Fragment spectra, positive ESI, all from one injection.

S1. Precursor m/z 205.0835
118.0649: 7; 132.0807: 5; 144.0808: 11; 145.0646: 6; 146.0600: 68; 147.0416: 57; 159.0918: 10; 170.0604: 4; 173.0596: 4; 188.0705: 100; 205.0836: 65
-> Best ion formula, uncertain: C10H14NaO3+. A better scan would help confirm this. Much of the strong signal is not assigned to this ion. Eluted at 1.0 min.

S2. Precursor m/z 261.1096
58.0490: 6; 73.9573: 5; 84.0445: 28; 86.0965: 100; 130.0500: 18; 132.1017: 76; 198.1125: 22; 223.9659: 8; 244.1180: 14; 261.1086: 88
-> Fragments with one fitting formula: 132.1017 C6H14NO2+, 130.0500 C5H8NO3+, 86.0965 C5H12N+, 84.0445 C4H6NO+. Often a marker: 86.0965 (leucine or isoleucine immonium), 84.0445 (glutamate or glutamine fragment); isomers are possible. No formula scored well. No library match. Eluted at 1.0 min.

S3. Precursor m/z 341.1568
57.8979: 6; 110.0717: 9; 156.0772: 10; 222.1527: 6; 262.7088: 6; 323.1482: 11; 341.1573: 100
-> Best ion formula, uncertain: C15H26NaO7+. A better scan would help confirm this. Eluted at 1.1 min.

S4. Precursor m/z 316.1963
58.0656: 10 C3H8N+; 64.9070: 4; 84.0809: 6 C5H10N+; 87.0442: 100 C4H7O2+; 123.1167: 6 C9H15+; 131.0711: 5 C6H11O3+; 159.0652: 11 C7H11O4+; 175.0968: 20; 176.0918: 12; 216.1234: 47 C10H18NO4+; 263.1483: 5 C12H23O6+ (2 H2O + NH3 lost)
-> Best ion formula, uncertain: C12H30NO8+. Another ion of the same compound would help confirm this. Eluted at 1.1 min.

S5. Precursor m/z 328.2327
89.0598: 100 C4H9O2+; 133.0859: 74 C6H13O3+; 177.1120: 25 C8H17O4+; 239.1487: 7 C10H23O6+ (C4H11NO lost); 283.1752: 92 C12H27O7+ (C2H7N lost); 328.2327: 7 C14H34NO7+ (precursor)
-> [M+NH4]+ of C14H30O7; best candidate, uncertain: CCOCCOCCOCCOCCOCCOCCO. Likely class: Organooxygen compounds. Eluted at 1.2 min.
Structure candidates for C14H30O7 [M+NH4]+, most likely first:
  CCOCCOCCOCCOCCOCCOCCO (63%)
  something else (37%)

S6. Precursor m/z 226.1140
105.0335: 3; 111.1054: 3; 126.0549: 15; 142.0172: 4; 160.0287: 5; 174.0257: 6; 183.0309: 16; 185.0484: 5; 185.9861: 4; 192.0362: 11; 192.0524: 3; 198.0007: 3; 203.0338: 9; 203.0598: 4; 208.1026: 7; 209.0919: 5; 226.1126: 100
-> Mass differences fit H2O to 208.1026. No formula scored well. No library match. Eluted at 1.3 min.

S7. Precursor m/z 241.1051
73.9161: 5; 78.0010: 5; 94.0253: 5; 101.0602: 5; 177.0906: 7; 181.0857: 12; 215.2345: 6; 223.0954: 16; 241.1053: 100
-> Best ion formula, uncertain: C10H18NaO5+. A better scan would help confirm this. Eluted at 1.4 min.

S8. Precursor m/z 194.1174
58.0656: 17 C3H8N+; 135.0441: 54 C8H7O2+ (C3H9N lost); 183.0315: 3; 194.1176: 100 C11H16NO2+ (precursor)
-> Ion C11H16NO2+, likely [M]+ of C11H16NO2; structure open. Eluted at 1.4 min.
Structure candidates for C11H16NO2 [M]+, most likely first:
  (4-carboxyphenyl)methyl-trimethylazanium, C[N+](C)(C)Cc1ccc(C(=O)O)cc1 (51%)
  (3-carboxyphenyl)methyl-trimethylazanium, C[N+](C)(C)Cc1cccc(C(=O)O)c1 (6%)
  something else (43%)

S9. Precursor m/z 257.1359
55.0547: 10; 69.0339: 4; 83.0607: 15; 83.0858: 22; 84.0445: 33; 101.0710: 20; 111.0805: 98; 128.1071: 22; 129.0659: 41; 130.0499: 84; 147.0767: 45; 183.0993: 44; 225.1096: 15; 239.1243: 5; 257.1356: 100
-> The ion is C11H22NaO5+. A better scan would help confirm this. Eluted at 1.5 min.

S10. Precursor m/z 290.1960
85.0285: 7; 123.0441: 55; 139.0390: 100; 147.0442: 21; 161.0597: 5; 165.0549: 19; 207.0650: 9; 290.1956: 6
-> Fragments with one fitting formula: 85.0285 C4H5O2+. No formula scored well. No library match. Eluted at 1.5 min.

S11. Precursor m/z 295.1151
87.0440: 35 C4H7O2+; 89.0597: 81 C4H9O2+; 103.0391: 100 C4H7O3+; 131.0704: 22 C6H11O3+; 133.0860: 32 C6H13O3+; 138.9224: 10; 138.9540: 10; 175.0958: 10 C8H15O4+; 178.1010: 10; 196.2342: 10; 223.1275: 10; 239.0881: 14; 250.9380: 13; 279.1221: 31
-> Best ion formula, uncertain: C13H20NaO6+. Possibly formed in the source. Eluted at 1.5 min.

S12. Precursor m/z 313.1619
97.0284: 7 C5H5O2+; 123.0420: 8 C5H8NaO2+; 151.0389: 14 C8H7O3+; 181.0835: 15 C8H14NaO3+; 265.0869: 5; 313.1623: 100 C14H26NaO6+ (precursor)
-> Best ion formula, uncertain: C14H26NaO6+. Eluted at 1.5 min.

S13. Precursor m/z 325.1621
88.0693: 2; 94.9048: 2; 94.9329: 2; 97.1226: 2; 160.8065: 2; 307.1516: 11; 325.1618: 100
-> Best ion formula, uncertain: C15H26NaO6+. Eluted at 1.6 min.

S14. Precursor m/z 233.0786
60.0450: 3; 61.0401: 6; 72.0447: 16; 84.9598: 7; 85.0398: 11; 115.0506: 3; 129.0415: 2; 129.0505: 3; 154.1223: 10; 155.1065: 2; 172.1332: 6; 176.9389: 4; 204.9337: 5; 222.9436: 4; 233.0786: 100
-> Reads as inorganic or metal-containing ion. A better scan would help confirm this. Eluted at 1.7 min.

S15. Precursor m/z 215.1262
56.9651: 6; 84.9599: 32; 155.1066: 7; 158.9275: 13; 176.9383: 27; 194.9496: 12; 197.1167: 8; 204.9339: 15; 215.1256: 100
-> Reads as inorganic or metal-containing ion. Eluted at 1.7 min.

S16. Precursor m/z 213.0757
51.9025: 5; 52.0368: 5; 55.9673: 4; 73.0287: 5 C3H5O2+; 88.0758: 13; 98.9752: 7; 107.0493: 49 C7H7O+; 123.0439: 9 C7H7O2+ (C3H6O3 lost); 125.0238: 6 C6H5O3+ (C4H8O2 lost); 125.0599: 10 C7H9O2+ (C3H4O3 lost); 135.0440: 22 C8H7O2+ methylenedioxybenzyl or methoxybenzoyl; 140.0469: 70 C7H8O3+•; 153.0550: 9 C8H9O3+ from *c1cc(OC)c(O)c(OC)c1; 155.0704: 100 C8H11O3+ from *c1cc(OC)c(O)c(OC)c1; 163.0391: 81 C9H7O3+ (CH6O2 lost); 167.0702: 32 C9H11O3+ (CH2O2 lost); 195.0652: 16 C10H11O4+ (H2O lost); 213.0757: 18 C10H13O5+ (precursor)
-> [M+H]+ of C10H12O5, probably Danielone, COc1cc(C(=O)CO)cc(OC)c1O. Likely class: Organooxygen compounds. Eluted at 1.8 min.
Structure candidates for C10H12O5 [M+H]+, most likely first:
  Danielone, COc1cc(C(=O)CO)cc(OC)c1O (75%)
  something else (25%)

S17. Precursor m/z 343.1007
69.0339: 8 C4H5O+; 81.0340: 8 C5H5O+; 85.0284: 10 C4H5O2+; 97.0285: 29 C5H5O2+; 109.0282: 5 C6H5O2+; 127.0394: 7 C6H7O3+; 140.0466: 8; 155.0697: 5 C8H11O3+; 181.0496: 100 C9H9O4+; 325.0920: 7 C15H17O8+ (H2O lost)
-> [M+H-H2O]+ of C15H20O10; a weak lead is COc1cc(C(=O)OCC2OC(O)C(O)C(O)C2O)cc(OC)c1O or something close to it. Likely class: Tannins. Eluted at 1.8 min.
Structure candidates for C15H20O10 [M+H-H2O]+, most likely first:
  COc1cc(C(=O)OCC2OC(O)C(O)C(O)C2O)cc(OC)c1O (57%)
  Benzoic acid + 1O, 2MeO, O-Hex, COc1cc(C(=O)OC2OC(CO)C(O)C(O)C2O)cc(OC)c1O (5%)
  something else (38%)

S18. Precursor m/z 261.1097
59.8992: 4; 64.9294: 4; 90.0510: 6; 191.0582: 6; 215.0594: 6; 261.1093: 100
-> Best ion formula, uncertain: C13H18NaO4+. Another ion of the same compound would help confirm this. Eluted at 1.8 min.

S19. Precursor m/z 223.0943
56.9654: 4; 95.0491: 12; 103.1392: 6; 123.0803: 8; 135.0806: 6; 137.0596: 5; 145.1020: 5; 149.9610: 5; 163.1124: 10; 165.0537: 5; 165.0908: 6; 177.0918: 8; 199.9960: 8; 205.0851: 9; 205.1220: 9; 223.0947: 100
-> Best ion formula, uncertain: C10H16NaO4+. A better scan would help confirm this. Eluted at 1.8 min.

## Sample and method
Source: Homo sapiens
Mass spectrometer: Q Exactive
Study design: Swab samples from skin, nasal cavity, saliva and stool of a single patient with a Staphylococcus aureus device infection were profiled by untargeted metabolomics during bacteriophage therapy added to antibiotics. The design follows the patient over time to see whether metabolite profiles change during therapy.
Clinical group: Staphylococcus aureus device infection
Method: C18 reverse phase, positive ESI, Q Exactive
Material: skin swab
Treatment: bacteriophage therapy with antibiotics
Extract: ethanol-water (1:1)
Time: day 11
Dataset: Bacteriophage
